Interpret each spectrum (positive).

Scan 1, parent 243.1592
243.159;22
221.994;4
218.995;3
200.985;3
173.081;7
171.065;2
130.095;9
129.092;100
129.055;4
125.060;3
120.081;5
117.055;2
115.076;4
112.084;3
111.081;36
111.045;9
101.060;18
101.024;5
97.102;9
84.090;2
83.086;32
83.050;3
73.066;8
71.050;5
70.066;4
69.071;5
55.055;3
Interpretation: Ion C13H23O4+, likely [M+H]+ of C13H22O4; structure open. (p = 0.84). RT = 492 s.
Annotated peaks: m/z 69.071 C5H9+ (loss of C8H14O4); m/z 71.050 C4H7O+ (loss of C9H16O3); m/z 73.066 C4H9O+ (loss of C9H14O3); m/z 83.086 C6H11+ (loss of C7H12O4); m/z 97.102 C7H13+ (loss of C6H10O4); m/z 101.024 C4H5O3+ (loss of C9H18O); m/z 101.060 C5H9O2+ (loss of C8H14O2); m/z 111.045 C6H7O2+ (loss of C7H16O2); m/z 111.081 C7H11O+ (loss of C6H12O3); m/z 115.076 C6H11O2+ (loss of C7H12O2); m/z 129.055 C6H9O3+ (loss of C7H14O); m/z 129.092 C7H13O2+ (loss of C6H10O2); m/z 173.081 C8H13O4+ (loss of C5H10); m/z 243.159 C13H23O4+ (precursor)

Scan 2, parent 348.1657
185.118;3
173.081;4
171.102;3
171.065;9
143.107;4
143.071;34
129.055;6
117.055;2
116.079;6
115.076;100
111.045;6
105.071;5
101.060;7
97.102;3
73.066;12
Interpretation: Tentative composition C15H26NO8+. (p = 0.53). RT = 494 s.
Annotated peaks: m/z 73.066 C4H9O+; m/z 101.060 C5H9O2+; m/z 105.071 C8H9+; m/z 111.045 C6H7O2+; m/z 115.076 C6H11O2+; m/z 129.055 C6H9O3+; m/z 171.065 C8H11O4+ (loss of C7H15NO4); m/z 173.081 C8H13O4+ (loss of C7H13NO4)

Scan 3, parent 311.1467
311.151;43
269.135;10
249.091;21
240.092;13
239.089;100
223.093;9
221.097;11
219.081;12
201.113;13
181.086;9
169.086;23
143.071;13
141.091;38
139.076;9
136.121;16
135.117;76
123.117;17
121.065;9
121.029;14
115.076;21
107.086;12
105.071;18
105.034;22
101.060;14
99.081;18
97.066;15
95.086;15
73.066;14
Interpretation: Tentative composition C14H24NaO6+. (p = 0.55). RT = 495 s.
Annotated peaks: m/z 73.066 C4H9O+; m/z 95.086 C7H11+; m/z 97.066 C6H9O+; m/z 99.081 C6H11O+; m/z 101.060 C5H9O2+; m/z 105.034 C7H5O+; m/z 105.071 C8H9+; m/z 107.086 C8H11+; m/z 115.076 C6H11O2+ (loss of C8H13NaO4); m/z 121.029 C7H5O2+ (loss of C7H19NaO4); m/z 121.065 C8H9O+ (loss of C6H15NaO5); m/z 123.117 C9H15+ (loss of C5H9NaO6); m/z 135.117 C10H15+ (loss of C4H9NaO6); m/z 139.076 C8H11O2+ (loss of C6H13NaO4); m/z 141.091 C8H13O2+ (loss of C6H11NaO4); m/z 169.086 C9H13O3+ (loss of C5H11NaO3); m/z 181.086 C10H13O3+ (loss of C4H11NaO3); m/z 201.113 C10H17O4+ (loss of C4H7NaO2); m/z 239.089 C10H16NaO5+ (loss of C4H8O); m/z 311.151 C14H24NaO6+ (precursor)

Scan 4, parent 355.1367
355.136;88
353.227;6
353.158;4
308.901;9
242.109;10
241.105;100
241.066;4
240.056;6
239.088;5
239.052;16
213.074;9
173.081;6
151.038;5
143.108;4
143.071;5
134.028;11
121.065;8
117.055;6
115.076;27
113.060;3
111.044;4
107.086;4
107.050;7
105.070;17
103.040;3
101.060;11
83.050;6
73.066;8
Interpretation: Ion C15H24NaO8+, likely [M+Na]+ of C15H24O8; structure open. This ion alone may not settle the call. (p = 0.76). RT = 495 s.
Annotated peaks: m/z 73.066 C4H9O+; m/z 83.050 C5H7O+; m/z 101.060 C5H9O2+; m/z 105.070 C8H9+; m/z 107.050 C7H7O+; m/z 111.044 C6H7O2+; m/z 115.076 C6H11O2+; m/z 117.055 C5H9O3+; m/z 121.065 C8H9O+; m/z 151.038 C6H8NaO3+; m/z 173.081 C8H13O4+ (loss of C7H11NaO4); m/z 213.074 C8H14NaO5+ (loss of C7H10O3); m/z 239.052 C9H12NaO6+ (loss of C6H12O2); m/z 239.088 C10H16NaO5+ (loss of C5H8O3); m/z 241.105 C10H18NaO5+ (loss of C5H6O3); m/z 355.136 C15H24NaO8+ (precursor)

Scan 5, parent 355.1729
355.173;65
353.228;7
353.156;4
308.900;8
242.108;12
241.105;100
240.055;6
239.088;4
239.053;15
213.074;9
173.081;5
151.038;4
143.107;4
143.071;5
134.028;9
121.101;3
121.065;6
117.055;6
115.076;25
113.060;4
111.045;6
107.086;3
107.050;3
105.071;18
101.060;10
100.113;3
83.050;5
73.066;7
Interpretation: Ion C16H28NaO7+, likely [M+Na]+ of C16H28O7; structure open. (p = 0.83). RT = 495 s.
Annotated peaks: m/z 73.066 C4H9O+; m/z 83.050 C5H7O+; m/z 101.060 C5H9O2+; m/z 105.071 C8H9+; m/z 111.045 C6H7O2+; m/z 115.076 C6H11O2+; m/z 117.055 C5H9O3+; m/z 121.065 C8H9O+; m/z 151.038 C6H8NaO3+; m/z 173.081 C8H13O4+ (loss of C8H15NaO3); m/z 213.074 C8H14NaO5+ (loss of C8H14O2); m/z 239.053 C9H12NaO6+ (loss of C7H16O); m/z 239.088 C10H16NaO5+ (loss of C6H12O2); m/z 241.105 C10H18NaO5+ (loss of C6H10O2); m/z 355.173 C16H28NaO7+ (precursor)

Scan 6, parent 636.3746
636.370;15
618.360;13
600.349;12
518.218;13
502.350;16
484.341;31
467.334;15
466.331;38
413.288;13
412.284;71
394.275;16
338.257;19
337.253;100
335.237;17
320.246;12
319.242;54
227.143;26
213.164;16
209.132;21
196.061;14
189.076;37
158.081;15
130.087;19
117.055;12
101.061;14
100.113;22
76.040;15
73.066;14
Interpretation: Tentative composition C34H54NO10+. This ion alone may not settle the call. (p = 0.58). RT = 495 s.
Annotated peaks: m/z 73.066 C4H9O+; m/z 76.040 C2H6NO2+; m/z 100.113 C6H14N+; m/z 101.061 C5H9O2+; m/z 117.055 C5H9O3+; m/z 130.087 C6H12NO2+; m/z 158.081 C7H12NO3+; m/z 189.076 C8H13O5+; m/z 196.061 C9H10NO4+; m/z 213.164 C16H21+; m/z 227.143 C16H19O+; m/z 319.242 C24H31+; m/z 335.237 C24H31O+; m/z 337.253 C24H33O+; m/z 394.275 C26H36NO2+; m/z 636.370 C34H54NO10+ (precursor)

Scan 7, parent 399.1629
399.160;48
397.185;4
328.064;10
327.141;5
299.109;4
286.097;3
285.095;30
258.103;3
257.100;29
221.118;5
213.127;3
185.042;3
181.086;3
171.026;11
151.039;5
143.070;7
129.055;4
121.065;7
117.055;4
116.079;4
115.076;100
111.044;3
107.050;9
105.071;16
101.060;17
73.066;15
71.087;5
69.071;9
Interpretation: By mass alone: 105.071 C8H9+, 101.060 C5H9O2+, 73.066 C4H9O+, 69.071 C5H9+. Tentative formulas, best first: C17H28NaO9+ (89% of fragment height). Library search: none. RT = 495 s

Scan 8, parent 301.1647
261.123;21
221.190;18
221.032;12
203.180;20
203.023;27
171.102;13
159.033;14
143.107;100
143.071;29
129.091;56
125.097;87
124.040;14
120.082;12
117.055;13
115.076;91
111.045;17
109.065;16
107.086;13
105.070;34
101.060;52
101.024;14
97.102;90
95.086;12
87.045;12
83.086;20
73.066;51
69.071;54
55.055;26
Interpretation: Tentative formulas, best first: C15H25O6+ (85% of fragment height). The first would be C15H24O6 as [M+H]+. If C15H25O6+: main product ions: 171.102 C9H15O3+, 143.107 C8H15O2+, 129.091 C7H13O2+, 125.097 C8H13O+, 117.055 C5H9O3+, 115.076 C6H11O2+, 111.045 C6H7O2+, 109.065 C7H9O+, 107.086 C8H11+, 105.070 C8H9+, 101.060 C5H9O2+, 101.024 C4H5O3+, 97.102 C7H13+, 95.086 C7H11+, 87.045 C4H7O2+, 83.086 C6H11+, 73.066 C4H9O+, 69.071 C5H9+, 55.055 C4H7+. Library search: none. RT = 496 s

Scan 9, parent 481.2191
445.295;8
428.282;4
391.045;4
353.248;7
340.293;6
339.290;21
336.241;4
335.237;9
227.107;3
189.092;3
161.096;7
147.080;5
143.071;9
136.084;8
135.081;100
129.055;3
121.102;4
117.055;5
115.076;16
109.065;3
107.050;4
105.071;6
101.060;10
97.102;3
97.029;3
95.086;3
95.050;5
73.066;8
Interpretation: By mass alone: 105.071 C8H9+, 101.060 C5H9O2+, 95.050 C6H7O+, 73.066 C4H9O+. No confident formula. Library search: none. RT = 496 s

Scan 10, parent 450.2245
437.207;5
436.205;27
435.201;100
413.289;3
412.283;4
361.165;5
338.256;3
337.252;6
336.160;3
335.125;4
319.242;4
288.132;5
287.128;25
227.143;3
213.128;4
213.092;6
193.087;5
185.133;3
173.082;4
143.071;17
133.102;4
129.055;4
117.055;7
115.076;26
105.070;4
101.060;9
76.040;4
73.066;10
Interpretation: By mass alone: 117.055 C5H9O3+, 101.060 C5H9O2+, 73.066 C4H9O+. No confident formula. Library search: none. RT = 499 s

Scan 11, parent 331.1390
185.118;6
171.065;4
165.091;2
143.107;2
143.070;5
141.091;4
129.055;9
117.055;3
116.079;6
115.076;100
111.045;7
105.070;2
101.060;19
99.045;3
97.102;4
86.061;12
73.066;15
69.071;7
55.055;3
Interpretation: Tentative composition C15H23O8+. (p = 0.56). RT = 499 s.
Annotated peaks: m/z 69.071 C5H9+; m/z 73.066 C4H9O+; m/z 97.102 C7H13+; m/z 101.060 C5H9O2+; m/z 111.045 C6H7O2+; m/z 115.076 C6H11O2+; m/z 129.055 C6H9O3+; m/z 171.065 C8H11O4+ (loss of C7H12O4); m/z 185.118 C10H17O3+ (loss of C5H6O5)

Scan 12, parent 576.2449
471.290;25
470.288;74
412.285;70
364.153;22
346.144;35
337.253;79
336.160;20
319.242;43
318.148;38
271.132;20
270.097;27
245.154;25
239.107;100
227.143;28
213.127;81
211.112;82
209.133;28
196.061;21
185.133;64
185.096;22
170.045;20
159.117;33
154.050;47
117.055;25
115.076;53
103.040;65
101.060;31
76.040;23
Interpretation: Ion C29H38NO11+, likely [M+H]+ of C29H37NO11; structure open. (p = 0.86). RT = 501 s.
Annotated peaks: m/z 76.040 C2H6NO2+; m/z 101.060 C5H9O2+; m/z 103.040 C4H7O3+; m/z 115.076 C6H11O2+; m/z 117.055 C5H9O3+; m/z 154.050 C7H8NO3+; m/z 159.117 C12H15+; m/z 170.045 C7H8NO4+; m/z 185.096 C13H13O+; m/z 185.133 C14H17+; m/z 196.061 C9H10NO4+; m/z 209.133 C16H17+; m/z 211.112 C15H15O+; m/z 213.127 C15H17O+; m/z 227.143 C16H19O+; m/z 239.107 C16H15O2+; m/z 245.154 C16H21O2+; m/z 270.097 C12H16NO6+; m/z 271.132 C17H19O3+; m/z 318.148 C18H22O5+•; m/z 319.242 C24H31+; m/z 336.160 C21H22NO3+; m/z 337.253 C24H33O+; m/z 346.144 C19H22O6+•

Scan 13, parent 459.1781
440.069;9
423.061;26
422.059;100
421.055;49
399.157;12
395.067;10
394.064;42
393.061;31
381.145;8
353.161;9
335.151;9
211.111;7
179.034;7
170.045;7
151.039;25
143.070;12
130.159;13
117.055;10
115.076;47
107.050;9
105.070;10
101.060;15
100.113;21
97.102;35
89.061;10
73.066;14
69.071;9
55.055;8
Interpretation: Neutral losses: C2H4O2 to 399.157. By mass alone: 130.159 C8H20N+, 117.055 C5H9O3+, 105.070 C8H9+, 100.113 C6H14N+, 97.102 C7H13+, 89.061 C4H9O2+, 73.066 C4H9O+, 69.071 C5H9+, 55.055 C4H7+. No confident formula. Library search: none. RT = 501 s

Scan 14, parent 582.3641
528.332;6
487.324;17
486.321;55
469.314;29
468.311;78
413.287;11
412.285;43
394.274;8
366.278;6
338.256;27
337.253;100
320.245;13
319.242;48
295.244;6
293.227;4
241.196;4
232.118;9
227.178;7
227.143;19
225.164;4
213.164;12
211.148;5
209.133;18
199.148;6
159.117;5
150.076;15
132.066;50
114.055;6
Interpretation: Tentative composition C31H52NO9+. This ion alone may not settle the call. (p = 0.87). RT = 502 s.
Annotated peaks: m/z 114.055 C5H8NO2+; m/z 132.066 C5H10NO3+; m/z 150.076 C5H12NO4+; m/z 159.117 C12H15+; m/z 199.148 C15H19+; m/z 209.133 C16H17+; m/z 211.148 C16H19+; m/z 213.164 C16H21+; m/z 225.164 C17H21+; m/z 227.143 C16H19O+; m/z 232.118 C10H18NO5+; m/z 241.196 C18H25+; m/z 293.227 C22H29+; m/z 295.244 C22H31+; m/z 319.242 C24H31+; m/z 412.285 C23H40O6+•; m/z 468.311 C29H42NO4+ (loss of C2H10O5); m/z 486.321 C29H44NO5+ (loss of C2H8O4); m/z 528.332 C31H46NO6+ (loss of 3 H2O)

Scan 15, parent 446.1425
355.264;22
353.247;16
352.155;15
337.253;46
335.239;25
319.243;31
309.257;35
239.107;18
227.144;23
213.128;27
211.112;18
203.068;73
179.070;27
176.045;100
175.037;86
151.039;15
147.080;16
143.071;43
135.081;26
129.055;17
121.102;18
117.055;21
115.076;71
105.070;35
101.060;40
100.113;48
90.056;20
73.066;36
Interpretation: Likely metal adduct ion. (p = 0.50). RT = 504 s

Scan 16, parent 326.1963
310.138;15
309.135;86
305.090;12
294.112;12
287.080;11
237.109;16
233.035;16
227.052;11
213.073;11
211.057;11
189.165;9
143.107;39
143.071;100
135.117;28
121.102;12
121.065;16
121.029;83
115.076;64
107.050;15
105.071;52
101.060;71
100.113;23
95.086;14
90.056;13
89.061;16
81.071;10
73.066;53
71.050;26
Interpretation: Tentative composition C17H28NO5+. (p = 0.78). RT = 504 s.
Annotated peaks: m/z 71.050 C4H7O+; m/z 73.066 C4H9O+; m/z 81.071 C6H9+; m/z 90.056 C3H8NO2+; m/z 95.086 C7H11+; m/z 100.113 C6H14N+; m/z 101.060 C5H9O2+; m/z 105.071 C8H9+; m/z 107.050 C7H7O+; m/z 115.076 C6H11O2+; m/z 121.029 C7H5O2+; m/z 121.065 C8H9O+; m/z 121.102 C9H13+; m/z 135.117 C10H15+ (loss of C7H13NO5); m/z 143.107 C8H15O2+ (loss of C9H13NO3); m/z 189.165 C14H21+ (loss of C3H7NO5)

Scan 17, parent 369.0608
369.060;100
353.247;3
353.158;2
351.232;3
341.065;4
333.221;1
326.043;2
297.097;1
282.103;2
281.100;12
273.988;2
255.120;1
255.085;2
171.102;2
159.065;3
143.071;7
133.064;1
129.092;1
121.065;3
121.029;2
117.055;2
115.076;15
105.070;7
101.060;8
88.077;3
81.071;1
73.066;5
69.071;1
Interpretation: Tentative composition C19H13O8+. RT = 504 s

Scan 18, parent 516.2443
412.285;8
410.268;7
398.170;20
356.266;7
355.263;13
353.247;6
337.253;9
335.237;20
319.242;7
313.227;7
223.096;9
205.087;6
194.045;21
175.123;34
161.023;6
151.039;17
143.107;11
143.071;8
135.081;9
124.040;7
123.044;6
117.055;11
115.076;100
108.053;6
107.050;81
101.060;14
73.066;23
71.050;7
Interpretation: By mass alone: 117.055 C5H9O3+, 73.066 C4H9O+, 71.050 C4H7O+. No confident formula. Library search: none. RT = 504 s

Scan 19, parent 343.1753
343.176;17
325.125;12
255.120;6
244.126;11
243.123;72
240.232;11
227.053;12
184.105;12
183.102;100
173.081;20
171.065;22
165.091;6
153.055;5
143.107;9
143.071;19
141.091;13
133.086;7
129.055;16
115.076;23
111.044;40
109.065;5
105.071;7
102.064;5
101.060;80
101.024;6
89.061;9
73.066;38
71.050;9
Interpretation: Tentative formulas, best first: C17H27O7+ (82% of fragment height). The first would be C17H26O7 as [M+H]+. If C17H27O7+: fragment formulas: 243.123 C12H19O5+, 183.102 C10H15O3+, 173.081 C8H13O4+, 171.065 C8H11O4+, 165.091 C10H13O2+, 153.055 C8H9O3+, 143.107 C8H15O2+, 141.091 C8H13O2+, 133.086 C6H13O3+, 129.055 C6H9O3+, 115.076 C6H11O2+, 111.044 C6H7O2+, 109.065 C7H9O+, 105.071 C8H9+, 101.060 C5H9O2+, 101.024 C4H5O3+, 89.061 C4H9O2+, 73.066 C4H9O+, 71.050 C4H7O+. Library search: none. RT = 505 s

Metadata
Source: Fusarium fujikuroi
Mass spectrometer: Q Exactive
Study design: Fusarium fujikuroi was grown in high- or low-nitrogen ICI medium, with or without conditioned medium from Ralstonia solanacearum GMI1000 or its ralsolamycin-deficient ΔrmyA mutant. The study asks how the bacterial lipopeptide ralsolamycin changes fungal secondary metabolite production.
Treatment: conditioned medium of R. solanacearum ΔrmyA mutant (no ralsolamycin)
Material: culture extract
Medium: high-nitrogen ICI medium (60 mM NH4NO3)
Data set: Fusarium
